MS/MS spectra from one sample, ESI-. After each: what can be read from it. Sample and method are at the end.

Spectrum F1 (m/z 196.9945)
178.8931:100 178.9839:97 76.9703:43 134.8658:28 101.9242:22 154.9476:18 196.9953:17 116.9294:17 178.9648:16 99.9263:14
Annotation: Likely inorganic or metal-containing ion. The spectrum may be mixed. RT 18.6 min. Energy setting: 77.

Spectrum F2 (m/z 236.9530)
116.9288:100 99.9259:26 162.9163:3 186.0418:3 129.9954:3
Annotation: Likely metal adduct ion. RT 18.7 min. Energy setting: 77.

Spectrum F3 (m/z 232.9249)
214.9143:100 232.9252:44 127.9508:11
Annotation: Likely inorganic or metal-containing ion. A better scan would help confirm this. RT 18.5 min. Energy setting: 77.

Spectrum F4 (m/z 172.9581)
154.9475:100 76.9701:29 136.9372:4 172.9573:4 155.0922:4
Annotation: Ion formula probably C2H5O5S2-. A better scan would help confirm this. RT 18.6 min. Energy setting: 77.
Peak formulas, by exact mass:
172.9573 C2H5O5S2- (precursor)
154.9475 C2H3O4S2- (H2O lost)
136.9372 C2HO3S2- (2 H2O lost)
76.9701 CHO2S- (CH4O3S lost)

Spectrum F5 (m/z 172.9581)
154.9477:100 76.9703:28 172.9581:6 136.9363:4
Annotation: Ion formula probably C2H5O5S2-. A better scan would help confirm this. RT 18.6 min. Energy setting: 77.
Peak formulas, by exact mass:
172.9581 C2H5O5S2- (precursor)
154.9477 C2H3O4S2- (H2O lost)
76.9703 CHO2S- (CH4O3S lost)

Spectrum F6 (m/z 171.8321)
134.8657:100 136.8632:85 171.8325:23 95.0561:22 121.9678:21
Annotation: Likely inorganic or metal-containing ion. RT 18.6 min. Energy setting: 77.

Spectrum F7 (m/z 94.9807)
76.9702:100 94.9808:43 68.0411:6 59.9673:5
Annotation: Likely formula CH4O3S ([M-H]-, ion CH3O3S-). A better scan would help confirm this. RT 18.6 min. Energy setting: 77.
Peak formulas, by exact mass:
94.9808 CH3O3S- (precursor)
76.9702 CHO2S- (H2O lost)
Chance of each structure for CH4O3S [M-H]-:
Methanesulfonic acid, CS(=O)(=O)O (29%)
C=S(=O)(O)O (5%)
hydroxymethanesulfinic acid, O=S(O)CO (3%)
none of these (63%)

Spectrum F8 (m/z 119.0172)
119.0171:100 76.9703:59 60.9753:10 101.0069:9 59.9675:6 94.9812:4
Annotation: Ion formula probably C4H7O2S-. Class: Sulfonyls. RT 18.7 min. Energy setting: 77.
Peak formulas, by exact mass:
119.0171 C4H7O2S- (precursor)
101.0069 C4H5OS- (H2O lost)
76.9703 CHO2S- (C3H6 lost)
60.9753 CHOS- (C3H6O lost)

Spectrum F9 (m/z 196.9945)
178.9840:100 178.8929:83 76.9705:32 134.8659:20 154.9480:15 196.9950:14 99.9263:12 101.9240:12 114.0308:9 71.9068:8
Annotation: Likely inorganic or metal-containing ion. The spectrum may be mixed. RT 18.6 min. Energy setting: 77.

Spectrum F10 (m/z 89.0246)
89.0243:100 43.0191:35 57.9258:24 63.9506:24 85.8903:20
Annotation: Composition C3H5O3-; not identified further. RT 18.6 min. Energy setting: 77.

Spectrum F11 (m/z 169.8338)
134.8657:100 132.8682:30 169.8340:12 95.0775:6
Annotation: Likely inorganic or metal-containing ion. A better scan would help confirm this. RT 18.7 min. Energy setting: 77.

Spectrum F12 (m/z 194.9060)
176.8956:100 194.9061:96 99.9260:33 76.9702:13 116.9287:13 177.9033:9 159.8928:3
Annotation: Likely inorganic or metal-containing ion. RT 18.7 min. Energy setting: 77.

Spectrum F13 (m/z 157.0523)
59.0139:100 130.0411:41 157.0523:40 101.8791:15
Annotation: Composition C8H5N4-; not identified further. A better scan would help confirm this. The spectrum may be mixed. RT 18.7 min. Energy setting: 77.

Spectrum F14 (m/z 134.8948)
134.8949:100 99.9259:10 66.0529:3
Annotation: Likely inorganic or metal-containing ion. A better scan would help confirm this. RT 18.7 min. Energy setting: 77.

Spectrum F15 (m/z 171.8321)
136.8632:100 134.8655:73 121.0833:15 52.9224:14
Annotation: Likely inorganic or metal-containing ion. RT 18.7 min. Energy setting: 77.

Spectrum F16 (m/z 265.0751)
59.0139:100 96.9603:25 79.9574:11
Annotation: Likely formula C10H18O6S ([M-H]-, ion C10H17O6S-). A better scan would help confirm this. RT 18.6 min. Energy setting: 77.
Peak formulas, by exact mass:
96.9603 HO4S- (C10H16O2 lost)
59.0139 C2H3O2-

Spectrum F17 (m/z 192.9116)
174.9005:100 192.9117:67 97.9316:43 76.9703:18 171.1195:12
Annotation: Likely inorganic or metal-containing ion. A better scan would help confirm this. RT 18.6 min. Energy setting: 77.

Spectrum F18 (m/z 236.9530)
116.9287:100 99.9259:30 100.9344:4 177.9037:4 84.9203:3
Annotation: Probably not a sample metabolite as such: iron adduct ion, FeC5H9O5S-. RT 18.5 min. Energy setting: 77.

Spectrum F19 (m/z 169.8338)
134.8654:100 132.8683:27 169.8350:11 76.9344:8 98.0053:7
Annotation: Likely inorganic or metal-containing ion. RT 18.6 min. Energy setting: 77.

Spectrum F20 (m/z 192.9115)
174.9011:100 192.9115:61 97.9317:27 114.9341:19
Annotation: Likely inorganic or metal-containing ion. A better scan would help confirm this. RT 18.6 min. Energy setting: 77.

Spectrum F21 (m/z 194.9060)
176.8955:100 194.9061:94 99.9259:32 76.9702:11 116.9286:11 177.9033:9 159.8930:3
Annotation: Likely inorganic or metal-containing ion. RT 18.5 min. Energy setting: 77.

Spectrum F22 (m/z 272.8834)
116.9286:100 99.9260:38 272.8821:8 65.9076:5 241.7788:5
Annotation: Likely inorganic or metal-containing ion. RT 18.6 min. Energy setting: 77.

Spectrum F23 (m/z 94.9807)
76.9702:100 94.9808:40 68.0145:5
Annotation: Likely formula CH4O3S ([M-H]-, ion CH3O3S-). A better scan would help confirm this. RT 18.7 min. Energy setting: 77.
Peak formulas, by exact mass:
94.9808 CH3O3S- (precursor)
76.9702 CHO2S- (H2O lost)
Chance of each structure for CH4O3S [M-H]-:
Methanesulfonic acid, CS(=O)(=O)O (29%)
C=S(=O)(O)O (5%)
hydroxymethanesulfinic acid, O=S(O)CO (3%)
none of these (63%)

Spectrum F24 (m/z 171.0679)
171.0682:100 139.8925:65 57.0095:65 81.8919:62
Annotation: Ion formula probably C9H7N4-. A better scan would help confirm this. RT 18.6 min. Energy setting: 77.

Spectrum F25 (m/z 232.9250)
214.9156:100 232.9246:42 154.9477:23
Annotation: Likely inorganic or metal-containing ion. A better scan would help confirm this. RT 18.7 min. Energy setting: 77.

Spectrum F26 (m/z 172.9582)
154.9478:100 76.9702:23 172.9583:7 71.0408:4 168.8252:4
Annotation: Ion formula probably C2H5O5S2-. A better scan would help confirm this. RT 18.7 min. Energy setting: 77.
Peak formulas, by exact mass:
172.9583 C2H5O5S2- (precursor)
154.9478 C2H3O4S2- (H2O lost)
76.9702 CHO2S- (CH4O3S lost)

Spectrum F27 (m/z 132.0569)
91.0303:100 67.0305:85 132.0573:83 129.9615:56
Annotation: Likely formula C7H7N3 ([M-H]-, ion C7H6N3-). RT 18.6 min. Energy setting: 77.
Peak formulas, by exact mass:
132.0573 C7H6N3- (precursor)
91.0303 C5H3N2- (C2H3N lost)
67.0305 C3H3N2- (C4H3N lost)
Chance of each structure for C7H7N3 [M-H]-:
2-(1H-pyrrol-2-yl)-1H-imidazole, c1c[nH]c(-c2ncc[nH]2)c1 (8%)
1H-pyrrolo[1,2-a][1,3,5]triazepine, C1=Cn2cccc2NC=N1 (3%)
none of these (89%)

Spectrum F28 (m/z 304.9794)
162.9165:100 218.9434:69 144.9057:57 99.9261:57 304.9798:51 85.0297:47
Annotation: Likely inorganic or metal-containing ion. RT 18.6 min. Energy setting: 77.

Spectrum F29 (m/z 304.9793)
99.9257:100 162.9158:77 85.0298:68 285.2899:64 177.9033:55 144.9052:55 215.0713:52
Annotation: Likely inorganic or metal-containing ion. RT 18.5 min. Energy setting: 77.

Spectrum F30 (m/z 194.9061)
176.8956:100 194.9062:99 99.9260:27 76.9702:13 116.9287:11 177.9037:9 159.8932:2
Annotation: Likely inorganic or metal-containing ion. RT 18.6 min. Energy setting: 77.

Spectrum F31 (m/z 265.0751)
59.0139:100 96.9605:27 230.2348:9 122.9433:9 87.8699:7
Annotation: Ion formula probably C10H17O6S-. RT 18.7 min. Energy setting: 77.
Peak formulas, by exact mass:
96.9605 HO4S- (C10H16O2 lost)
59.0139 C2H3O2-

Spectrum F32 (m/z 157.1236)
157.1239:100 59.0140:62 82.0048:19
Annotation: Likely formula C9H18O2 ([M-H]-, ion C9H17O2-). A better scan would help confirm this. The spectrum may be mixed. RT 18.6 min. Energy setting: 77.
Peak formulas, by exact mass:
157.1239 C9H17O2- (precursor)
59.0140 C2H3O2- (C7H14 lost)
Chance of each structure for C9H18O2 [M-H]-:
Heptyl acetate, CCCCCCCOC(C)=O (26%)
none of these (74%)

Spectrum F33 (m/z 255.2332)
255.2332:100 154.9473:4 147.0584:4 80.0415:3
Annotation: Composition C16H31O2-; not identified further. RT 18.6 min. Energy setting: 77.

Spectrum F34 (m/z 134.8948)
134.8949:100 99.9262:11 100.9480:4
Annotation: Likely inorganic or metal-containing ion. A better scan would help confirm this. RT 18.5 min. Energy setting: 77.

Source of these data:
Sample origin: Escherichia coli
MS platform: Thermo Orbitrap Exploris 240
This injection: dose: 4x MIC; time: 4 h; strain: clinical isolate; material: bacterial cell pellet
Title: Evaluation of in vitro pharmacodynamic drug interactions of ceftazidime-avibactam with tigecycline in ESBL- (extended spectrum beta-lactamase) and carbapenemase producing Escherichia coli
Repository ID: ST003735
